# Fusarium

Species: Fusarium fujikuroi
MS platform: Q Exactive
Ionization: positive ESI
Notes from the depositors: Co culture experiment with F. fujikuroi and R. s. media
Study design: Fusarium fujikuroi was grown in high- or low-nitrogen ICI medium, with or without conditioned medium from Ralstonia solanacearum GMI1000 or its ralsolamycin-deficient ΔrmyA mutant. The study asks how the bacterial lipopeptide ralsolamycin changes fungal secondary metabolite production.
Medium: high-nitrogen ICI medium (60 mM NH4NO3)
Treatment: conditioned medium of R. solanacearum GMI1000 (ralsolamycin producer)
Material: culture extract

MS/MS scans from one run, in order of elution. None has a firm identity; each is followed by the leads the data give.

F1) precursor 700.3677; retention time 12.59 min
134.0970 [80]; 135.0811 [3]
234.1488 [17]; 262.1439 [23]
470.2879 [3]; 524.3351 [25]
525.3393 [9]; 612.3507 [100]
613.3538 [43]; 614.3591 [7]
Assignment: Best ion formula, uncertain: C36H55NNaO11+. Confidence 0.53.
Peaks: 524.3351 C30H47NNaO5+ | 262.1439 C15H20NO3+ | 234.1488 C14H20NO2+ | 134.0970 C9H12N+

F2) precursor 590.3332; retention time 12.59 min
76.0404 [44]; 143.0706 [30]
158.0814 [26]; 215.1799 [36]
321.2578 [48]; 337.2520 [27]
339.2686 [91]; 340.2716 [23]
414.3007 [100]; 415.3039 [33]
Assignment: Best ion formula, uncertain: C32H48NO9+. Confidence 0.77.
Peaks: 414.3007 C26H40NO3+ | 339.2686 C24H35O+ | 321.2578 C24H33+ | 215.1799 C16H23+ | 158.0814 C7H12NO3+ | 76.0404 C2H6NO2+

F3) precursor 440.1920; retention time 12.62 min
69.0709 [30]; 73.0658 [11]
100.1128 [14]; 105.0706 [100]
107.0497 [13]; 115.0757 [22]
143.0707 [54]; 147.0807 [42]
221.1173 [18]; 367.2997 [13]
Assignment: Small ions: 115.0757 C6H11O2+, 107.0497 C7H7O+, 105.0706 C8H9+, 100.1128 C6H14N+. Formula candidates: C21H30NO9+ (score 0.38, explains 68%). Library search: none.

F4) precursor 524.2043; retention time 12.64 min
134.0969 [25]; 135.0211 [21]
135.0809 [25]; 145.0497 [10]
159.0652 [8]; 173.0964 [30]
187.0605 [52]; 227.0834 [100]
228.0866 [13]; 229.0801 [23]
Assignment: Small ions: 135.0809 C9H11O+, 134.0969 C9H12N+. Formula candidates: C25H35NO9P+ (score 0.22, explains 95%). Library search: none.

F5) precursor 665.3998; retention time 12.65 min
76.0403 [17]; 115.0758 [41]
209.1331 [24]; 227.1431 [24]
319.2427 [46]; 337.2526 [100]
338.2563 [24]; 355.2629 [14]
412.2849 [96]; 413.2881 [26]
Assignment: Small ions: 115.0758 C6H11O2+. Formula candidates: C35H57N2O10+ (score 0.26, explains 92%). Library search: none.

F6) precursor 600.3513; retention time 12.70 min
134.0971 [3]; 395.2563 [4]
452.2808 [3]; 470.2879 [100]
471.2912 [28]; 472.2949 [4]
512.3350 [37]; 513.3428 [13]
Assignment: Likely formula C32H51NO8 ([M+Na]+, ion C32H51NNaO8+). Another ion of the same compound would help confirm this. Confidence 0.76.
Peaks: 512.3350 C29H47NNaO5+ (loss of C3H4O3) | 470.2879 C26H41NNaO5+ | 395.2563 C24H36NaO3+

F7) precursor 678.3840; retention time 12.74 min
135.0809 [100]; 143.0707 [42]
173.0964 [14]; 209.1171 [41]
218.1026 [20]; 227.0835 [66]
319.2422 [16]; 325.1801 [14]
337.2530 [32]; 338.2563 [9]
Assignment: Best ion formula, uncertain: C36H56NO11+. A better scan would help confirm this. Confidence 0.77.
Peaks: 337.2530 C24H33O+ | 325.1801 C21H25O3+ | 319.2422 C24H31+ | 218.1026 C9H16NO5+ | 209.1171 C12H17O3+ | 173.0964 C12H13O+ | 135.0809 C9H11O+

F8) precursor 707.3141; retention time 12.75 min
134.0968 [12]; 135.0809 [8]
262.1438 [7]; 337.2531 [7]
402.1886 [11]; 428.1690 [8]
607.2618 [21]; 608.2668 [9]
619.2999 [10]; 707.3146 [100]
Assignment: Small ions: 135.0809 C9H11O+, 134.0968 C9H12N+. No confident formula. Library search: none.

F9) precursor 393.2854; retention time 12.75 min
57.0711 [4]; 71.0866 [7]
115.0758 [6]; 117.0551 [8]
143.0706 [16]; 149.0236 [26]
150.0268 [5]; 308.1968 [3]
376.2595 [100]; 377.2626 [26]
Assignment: Best ion formula, uncertain: C21H37N4O3+. Confidence 0.64.
Peaks: 376.2595 C21H34N3O3+ (loss of NH3) | 149.0236 C8H5O3+ | 117.0551 C5H9O3+ | 115.0758 C6H11O2+ | 71.0866 C5H11+
Candidates for C21H33N3O3 [M+NH4]+, with the chance of each: CC(C)(C)C(=O)Nc1cc(NC(=O)C(C)(C)C)cc(NC(=O)C(C)(C)C)c1 (0.25) | other (0.75)

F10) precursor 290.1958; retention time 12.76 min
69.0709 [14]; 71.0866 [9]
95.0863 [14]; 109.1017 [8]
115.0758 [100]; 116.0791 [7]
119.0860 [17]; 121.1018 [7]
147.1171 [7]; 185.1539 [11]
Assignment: Likely formula C14H24O5 ([M+NH4]+, ion C14H28NO5+). Confidence 0.79.
Peaks: 185.1539 C11H21O2+ | 147.1171 C11H15+ | 121.1018 C9H13+ | 119.0860 C9H11+ | 115.0758 C6H11O2+ | 109.1017 C8H13+ | 95.0863 C7H11+ | 71.0866 C5H11+ | 69.0709 C5H9+

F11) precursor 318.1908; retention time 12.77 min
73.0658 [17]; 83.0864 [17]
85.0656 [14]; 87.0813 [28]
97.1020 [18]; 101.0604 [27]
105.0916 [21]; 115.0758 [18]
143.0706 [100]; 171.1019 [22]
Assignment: Likely formula C15H24O6 ([M+NH4]+, ion C15H28NO6+). Confidence 0.74.
Peaks: 171.1019 C9H15O3+ | 115.0758 C6H11O2+ | 105.0916 C5H13O2+ | 101.0604 C5H9O2+ | 97.1020 C7H13+ | 87.0813 C5H11O+ | 85.0656 C5H9O+ | 83.0864 C6H11+ | 73.0658 C4H9O+

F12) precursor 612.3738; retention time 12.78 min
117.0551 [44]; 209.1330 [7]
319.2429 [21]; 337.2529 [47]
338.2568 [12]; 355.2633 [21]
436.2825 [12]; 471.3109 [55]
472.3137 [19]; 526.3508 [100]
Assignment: Small ions: 117.0551 C5H9O3+. No confident formula. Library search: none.

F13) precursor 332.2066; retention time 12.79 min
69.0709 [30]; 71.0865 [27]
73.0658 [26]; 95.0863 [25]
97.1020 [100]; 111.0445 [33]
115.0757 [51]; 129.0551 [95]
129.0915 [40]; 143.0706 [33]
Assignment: Likely formula C16H26O6 ([M+NH4]+, ion C16H30NO6+). Confidence 0.83.
Peaks: 129.0915 C7H13O2+ | 129.0551 C6H9O3+ | 115.0757 C6H11O2+ | 111.0445 C6H7O2+ | 97.1020 C7H13+ | 95.0863 C7H11+ | 73.0658 C4H9O+ | 71.0865 C5H11+ | 69.0709 C5H9+

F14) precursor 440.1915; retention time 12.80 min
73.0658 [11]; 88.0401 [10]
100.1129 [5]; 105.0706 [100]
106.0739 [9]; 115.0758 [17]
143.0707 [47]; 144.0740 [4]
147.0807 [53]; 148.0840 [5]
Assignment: Formula candidates: C21H30NO9+ (score 0.78, explains 76%). If C21H30NO9+: fragment formulas: 147.0807 C10H11O+, 115.0758 C6H11O2+, 105.0706 C8H9+, 73.0658 C4H9O+. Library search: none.

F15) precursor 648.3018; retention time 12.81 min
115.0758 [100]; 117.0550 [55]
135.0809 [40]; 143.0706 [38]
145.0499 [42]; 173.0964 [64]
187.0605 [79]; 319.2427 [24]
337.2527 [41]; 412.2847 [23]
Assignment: Small ions: 135.0809 C9H11O+, 117.0550 C5H9O3+, 115.0758 C6H11O2+. Formula candidates: C28H51NNaO12S+ (score 0.25, explains 97%). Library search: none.

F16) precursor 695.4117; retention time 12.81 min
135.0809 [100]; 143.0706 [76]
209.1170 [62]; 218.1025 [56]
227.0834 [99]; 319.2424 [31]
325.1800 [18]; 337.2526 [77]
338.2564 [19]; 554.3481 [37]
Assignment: Small ions: 135.0809 C9H11O+. No confident formula. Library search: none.

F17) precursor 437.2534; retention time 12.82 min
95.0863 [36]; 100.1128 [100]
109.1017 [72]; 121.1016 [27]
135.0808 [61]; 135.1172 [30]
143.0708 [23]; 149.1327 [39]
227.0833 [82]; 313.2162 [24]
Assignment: Best ion formula, uncertain: C24H37O7+. Confidence 0.65.
Peaks: 313.2162 C21H29O2+ | 149.1327 C11H17+ | 135.1172 C10H15+ | 135.0808 C9H11O+ | 121.1016 C9H13+ | 109.1017 C8H13+ | 95.0863 C7H11+

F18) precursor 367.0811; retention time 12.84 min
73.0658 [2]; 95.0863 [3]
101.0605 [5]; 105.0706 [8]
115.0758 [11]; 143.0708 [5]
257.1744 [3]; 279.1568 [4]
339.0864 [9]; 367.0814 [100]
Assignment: Formula candidates: C20H15O7+ (score 0.69, explains 74%). If C20H15O7+: main product ions: 339.0864 C19H15O6+, 105.0706 C8H9+. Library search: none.

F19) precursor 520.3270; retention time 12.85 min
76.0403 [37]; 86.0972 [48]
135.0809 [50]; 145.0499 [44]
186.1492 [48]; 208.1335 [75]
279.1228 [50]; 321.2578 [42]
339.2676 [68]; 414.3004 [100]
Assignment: Likely formula C29H45NO7 ([M+H]+, ion C29H46NO7+). A better scan would help confirm this. Confidence 0.82.
Peaks: 414.3004 C26H40NO3+ | 321.2578 C24H33+ | 279.1228 C15H19O5+ | 208.1335 C12H18NO2+ | 186.1492 C10H20NO2+ | 145.0499 C6H9O4+ | 135.0809 C9H11O+ | 86.0972 C5H12N+ | 76.0403 C2H6NO2+

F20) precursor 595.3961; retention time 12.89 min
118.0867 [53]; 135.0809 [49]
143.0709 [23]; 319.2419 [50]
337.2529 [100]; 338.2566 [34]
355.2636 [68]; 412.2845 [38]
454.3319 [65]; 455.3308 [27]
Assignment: Likely formula C32H51NO8 ([M+NH4]+, ion C32H55N2O8+). Confidence 0.76.
Peaks: 454.3319 C29H44NO3+ | 412.2845 C23H40O6+• | 355.2636 C24H35O2+ | 319.2419 C24H31+ | 135.0809 C9H11O+ | 118.0867 C5H12NO2+

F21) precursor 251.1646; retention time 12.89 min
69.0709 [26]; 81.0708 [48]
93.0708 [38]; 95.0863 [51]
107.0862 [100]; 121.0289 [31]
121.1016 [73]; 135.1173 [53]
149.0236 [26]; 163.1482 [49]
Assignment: Small ions: 163.1482 C12H19+, 135.1173 C10H15+, 121.1016 C9H13+, 107.0862 C8H11+, 95.0863 C7H11+, 93.0708 C7H9+, 81.0708 C6H9+. No confident formula. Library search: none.

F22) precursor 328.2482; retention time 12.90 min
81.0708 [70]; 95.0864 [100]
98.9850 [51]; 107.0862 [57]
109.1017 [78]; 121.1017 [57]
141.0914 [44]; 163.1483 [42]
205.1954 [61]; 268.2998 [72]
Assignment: Likely formula C18H30O4 ([M+NH4]+, ion C18H34NO4+). Confidence 0.85.
Peaks: 205.1954 C15H25+ | 163.1483 C12H19+ | 141.0914 C8H13O2+ | 121.1017 C9H13+ | 109.1017 C8H13+ | 107.0862 C8H11+ | 95.0864 C7H11+ | 81.0708 C6H9+

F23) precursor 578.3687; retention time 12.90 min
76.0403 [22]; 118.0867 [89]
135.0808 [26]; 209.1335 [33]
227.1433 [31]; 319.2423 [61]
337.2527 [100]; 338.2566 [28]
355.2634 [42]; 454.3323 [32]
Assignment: Likely formula C32H51NO8 ([M+H]+, ion C32H52NO8+). Confidence 0.78.
Peaks: 454.3323 C29H44NO3+ | 355.2634 C24H35O2+ | 337.2527 C24H33O+ | 227.1433 C16H19O+ | 209.1335 C16H17+ | 135.0808 C9H11O+ | 118.0867 C5H12NO2+ | 76.0403 C2H6NO2+

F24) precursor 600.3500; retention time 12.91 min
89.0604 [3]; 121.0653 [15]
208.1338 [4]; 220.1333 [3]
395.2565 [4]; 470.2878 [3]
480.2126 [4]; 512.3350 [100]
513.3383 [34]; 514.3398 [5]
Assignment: Likely formula C32H51NO8 ([M+Na]+, ion C32H51NNaO8+). Another ion of the same compound would help confirm this. Confidence 0.77.
Peaks: 512.3350 C29H47NNaO5+ (loss of C3H4O3) | 121.0653 C8H9O+

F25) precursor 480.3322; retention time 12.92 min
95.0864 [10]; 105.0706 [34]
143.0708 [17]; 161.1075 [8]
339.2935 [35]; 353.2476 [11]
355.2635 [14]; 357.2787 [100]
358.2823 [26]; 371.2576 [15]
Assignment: Best ion formula, uncertain: C27H46NO6+. Confidence 0.59.
Peaks: 357.2787 C24H37O2+ | 355.2635 C24H35O2+ | 353.2476 C24H33O2+ | 339.2935 C24H37N+• | 105.0706 C8H9+ | 95.0864 C7H11+

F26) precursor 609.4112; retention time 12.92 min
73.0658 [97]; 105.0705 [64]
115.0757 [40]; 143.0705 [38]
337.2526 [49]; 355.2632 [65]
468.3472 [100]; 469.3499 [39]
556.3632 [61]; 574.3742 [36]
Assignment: Likely formula C33H53NO8 ([M+NH4]+, ion C33H57N2O8+). Confidence 0.80.
Peaks: 574.3742 C33H52NO7+ (loss of H2O + NH3) | 556.3632 C33H50NO6+ (loss of 2 H2O + NH3) | 468.3472 C30H46NO3+ | 355.2632 C24H35O2+ | 115.0757 C6H11O2+ | 105.0705 C8H9+ | 73.0658 C4H9O+
Candidates for C33H53NO8 [M+NH4]+, with the chance of each: CC(CCC(=O)NCC(=O)O)C1CCC2C3CCC4CC(OC(=O)CCCCCC(=O)O)CCC4(C)C3CC(O)C12C (in silico) (0.05) | CC(CCC(=O)NCC(=O)O)C1CCC2C3C(O)CC4CC(OC(=O)CCCCCC(=O)O)CCC4(C)C3CCC12C (in silico) (0.05) | other (0.90)

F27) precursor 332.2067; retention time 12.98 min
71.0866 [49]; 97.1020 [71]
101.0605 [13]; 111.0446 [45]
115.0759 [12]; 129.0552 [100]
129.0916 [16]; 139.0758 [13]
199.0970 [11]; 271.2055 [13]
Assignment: Likely formula C16H26O6 ([M+NH4]+, ion C16H30NO6+). Confidence 0.84.
Peaks: 199.0970 C10H15O4+ | 139.0758 C8H11O2+ | 129.0916 C7H13O2+ | 129.0552 C6H9O3+ | 115.0759 C6H11O2+ | 111.0446 C6H7O2+ | 101.0605 C5H9O2+ | 97.1020 C7H13+ | 71.0866 C5H11+

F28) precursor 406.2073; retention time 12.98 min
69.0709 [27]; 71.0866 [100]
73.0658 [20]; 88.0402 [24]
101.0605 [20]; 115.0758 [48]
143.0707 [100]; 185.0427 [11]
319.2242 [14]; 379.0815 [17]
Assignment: Small ions: 115.0758 C6H11O2+, 101.0605 C5H9O2+, 88.0402 C3H6NO2+. No confident formula. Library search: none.

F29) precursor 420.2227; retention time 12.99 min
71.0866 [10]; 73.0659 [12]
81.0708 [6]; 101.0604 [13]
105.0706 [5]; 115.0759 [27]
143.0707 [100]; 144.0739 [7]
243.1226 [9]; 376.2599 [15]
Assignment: Likely formula C19H30O9 ([M+NH4]+, ion C19H34NO9+). Confidence 0.82.
Peaks: 243.1226 C12H19O5+ | 115.0759 C6H11O2+ | 105.0706 C8H9+ | 101.0604 C5H9O2+ | 81.0708 C6H9+ | 73.0659 C4H9O+ | 71.0866 C5H11+

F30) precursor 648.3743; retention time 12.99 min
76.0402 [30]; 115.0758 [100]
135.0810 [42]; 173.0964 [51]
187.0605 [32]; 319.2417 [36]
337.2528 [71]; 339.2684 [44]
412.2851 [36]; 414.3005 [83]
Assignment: Formula candidates: C35H54NO10+ (score 0.57, explains 87%). If C35H54NO10+: main product ions: 414.3005 C26H40NO3+, 412.2851 C26H38NO3+, 339.2684 C24H35O+, 337.2528 C24H33O+, 187.0605 C8H11O5+, 173.0964 C12H13O+, 135.0810 C9H11O+, 115.0758 C6H11O2+. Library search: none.

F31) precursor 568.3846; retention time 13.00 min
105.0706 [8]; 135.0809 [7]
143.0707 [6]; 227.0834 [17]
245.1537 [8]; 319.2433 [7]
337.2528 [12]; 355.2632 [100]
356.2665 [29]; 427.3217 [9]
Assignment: Best ion formula, uncertain: C31H54NO8+. A better scan would help confirm this. Much of the strong signal is not assigned to this ion.

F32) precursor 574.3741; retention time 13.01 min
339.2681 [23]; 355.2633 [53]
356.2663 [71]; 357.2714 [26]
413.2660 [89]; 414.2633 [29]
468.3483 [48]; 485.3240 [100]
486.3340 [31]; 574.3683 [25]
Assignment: Best ion formula, uncertain: C33H52NO7+. Another ion of the same compound would help confirm this.

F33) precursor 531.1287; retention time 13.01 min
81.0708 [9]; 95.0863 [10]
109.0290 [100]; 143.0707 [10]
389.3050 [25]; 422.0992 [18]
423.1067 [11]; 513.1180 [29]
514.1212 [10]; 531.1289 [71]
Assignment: Small ions: 109.0290 C6H5O2+, 95.0863 C7H11+, 81.0708 C6H9+. No confident formula. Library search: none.

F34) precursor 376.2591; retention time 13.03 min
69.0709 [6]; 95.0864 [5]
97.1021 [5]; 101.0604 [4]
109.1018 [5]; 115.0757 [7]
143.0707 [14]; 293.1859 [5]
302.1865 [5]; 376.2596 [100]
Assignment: Likely formula C21H33N3O3 ([M+H]+, ion C21H34N3O3+). Confidence 0.76.
Peaks: 376.2596 precursor | 302.1865 C17H24N3O2+ (loss of C4H10O) | 293.1859 C16H25N2O3+ (loss of C5H9N) | 115.0757 C6H11O2+ | 109.1018 C8H13+ | 101.0604 C5H9O2+ | 97.1021 C7H13+ | 95.0864 C7H11+ | 69.0709 C5H9+
Candidates for C21H33N3O3 [M+H]+, with the chance of each: CC(C)(C)C(=O)Nc1cc(NC(=O)C(C)(C)C)cc(NC(=O)C(C)(C)C)c1 (0.44) | other (0.56)
